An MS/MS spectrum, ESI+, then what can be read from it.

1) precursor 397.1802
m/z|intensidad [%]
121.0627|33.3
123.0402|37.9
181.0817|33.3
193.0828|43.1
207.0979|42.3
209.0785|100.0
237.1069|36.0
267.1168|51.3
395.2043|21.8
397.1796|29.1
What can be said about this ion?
Likely formula C18H30O8 ([M+Na]+, ion C18H30NaO8+). This scan alone may not settle the call. Retention 532 s.
Peak formulas, by exact mass: 121.0627: C6H10NaO+; 193.0828: C9H14NaO3+; 207.0979: C10H16NaO3+; 397.1796: C18H30NaO8+ precursor

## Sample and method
Species: Parasarocladium debruynii
Mass spectrometer: impact HD
Preparation in this study: Fungi grown on Cheerios-based solid medium, extracted, and analysed by LC-MS/MS on a Bruker impact HD QTOF.
Medium: Cheerios-based medium
Material: fungal culture extract
Data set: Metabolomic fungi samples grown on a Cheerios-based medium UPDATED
Tags: Metabolomic, fungi, Microbes, Cheerios
MassIVE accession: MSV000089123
